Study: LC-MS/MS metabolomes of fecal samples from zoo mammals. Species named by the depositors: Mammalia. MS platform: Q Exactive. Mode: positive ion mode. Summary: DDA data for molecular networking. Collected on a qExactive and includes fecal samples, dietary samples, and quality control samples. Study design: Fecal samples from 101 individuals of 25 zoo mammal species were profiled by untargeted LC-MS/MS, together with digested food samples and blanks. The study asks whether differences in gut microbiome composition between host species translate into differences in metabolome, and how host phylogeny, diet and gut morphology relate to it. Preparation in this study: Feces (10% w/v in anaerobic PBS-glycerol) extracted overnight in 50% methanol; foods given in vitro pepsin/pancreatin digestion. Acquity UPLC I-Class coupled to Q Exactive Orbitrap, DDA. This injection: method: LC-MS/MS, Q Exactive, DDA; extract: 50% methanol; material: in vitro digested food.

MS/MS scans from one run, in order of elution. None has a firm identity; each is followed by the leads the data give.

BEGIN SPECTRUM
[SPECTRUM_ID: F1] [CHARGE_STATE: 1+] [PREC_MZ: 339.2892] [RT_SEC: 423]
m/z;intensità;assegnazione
57.070;28;C4H9+
69.070;62;C5H9+
81.070;54;C6H9+
83.085;65;C6H11+
95.086;60;C7H11+
97.101;42;C7H13+
109.101;37;C8H13+
121.101;35;C9H13+
135.117;40;C10H15+
321.258;100;
END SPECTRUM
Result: The ion is C21H39O3+. Possibly formed in the source.

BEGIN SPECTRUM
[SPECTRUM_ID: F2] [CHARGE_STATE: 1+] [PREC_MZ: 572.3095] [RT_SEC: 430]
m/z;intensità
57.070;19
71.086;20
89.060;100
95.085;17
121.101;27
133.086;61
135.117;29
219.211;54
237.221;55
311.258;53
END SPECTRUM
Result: By mass alone: 135.117 C10H15+, 133.086 C6H13O3+, 121.101 C9H13+, 95.085 C7H11+, 89.060 C4H9O2+, 71.086 C5H11+, 57.070 C4H9+. Possible markers: 133.086 (polyethylene glycol unit), 89.060 (polyethylene glycol unit). Ranked ion formulas (unconfirmed): C27H47N3O8P+ (score 0.19, explains 100%).

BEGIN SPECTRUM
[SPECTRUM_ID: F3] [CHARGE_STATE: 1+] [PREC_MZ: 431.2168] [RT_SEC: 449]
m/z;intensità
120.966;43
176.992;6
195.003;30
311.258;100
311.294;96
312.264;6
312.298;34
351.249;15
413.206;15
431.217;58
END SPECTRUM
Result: The ion is C19H37NaO7P+.

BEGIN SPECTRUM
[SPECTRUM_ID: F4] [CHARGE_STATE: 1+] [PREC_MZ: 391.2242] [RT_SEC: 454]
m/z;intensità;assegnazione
67.055;13;C5H7+
69.070;12;C5H9+
81.070;18;C6H9+
83.085;22;C6H11+
95.085;17;C7H11+
98.984;29;H4O4P+
121.101;21;C9H13+
135.117;16;C10H15+
149.023;17;C8H5O3+
155.010;100;C3H8O5P+
END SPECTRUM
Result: Tentative composition C19H36O6P+.

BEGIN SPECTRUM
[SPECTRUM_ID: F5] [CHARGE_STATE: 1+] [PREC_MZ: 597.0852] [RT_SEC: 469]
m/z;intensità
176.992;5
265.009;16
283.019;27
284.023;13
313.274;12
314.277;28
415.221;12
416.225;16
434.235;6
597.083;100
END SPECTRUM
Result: Not annotated.

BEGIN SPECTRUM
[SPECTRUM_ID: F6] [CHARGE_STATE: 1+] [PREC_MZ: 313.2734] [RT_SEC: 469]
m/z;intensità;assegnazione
57.070;41;C4H9+
69.070;13;C5H9+
71.086;36;C5H11+
81.070;12;C6H9+
83.086;16;C6H11+
85.101;24;C6H13+
90.055;19;
95.086;20;C7H11+
97.101;13;C7H13+
313.274;100;C19H37O3+ (precursor)
END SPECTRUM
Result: Probably MG 16:0, C19H38O4, as [M+H-H2O]+.

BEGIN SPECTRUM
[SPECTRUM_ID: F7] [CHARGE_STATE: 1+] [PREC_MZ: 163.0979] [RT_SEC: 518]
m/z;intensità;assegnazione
122.096;18;
123.092;100;C7H11N2+
END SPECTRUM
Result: Ion C8H11N4+, likely [M+H]+ of C8H10N4; structure open.
Possible structures for C8H10N4 [M+H]+ (probability): 6-methyl-1H-imidazo[4,5-b]azepin-6-amine, CC1(N)C=Cc2[nH]cnc2N=C1, p=7%; 5-(5-amino-1H-pyrrol-2-yl)-1H-pyrrol-2-amine, Nc1ccc(-c2ccc(N)[nH]2)[nH]1, p=6%; Benzene-1,3-dicarboximidamide, N=C(N)c1cccc(C(=N)N)c1, p=4%; not listed, p=83%

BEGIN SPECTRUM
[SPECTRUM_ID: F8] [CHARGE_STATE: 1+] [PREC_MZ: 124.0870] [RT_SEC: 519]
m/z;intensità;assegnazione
82.065;9;C5H8N+
83.060;3;C4H7N2+
124.087;100;C6H10N3+ (precursor)
END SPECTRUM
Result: The ion is C6H10N3+. A better scan would help confirm this.
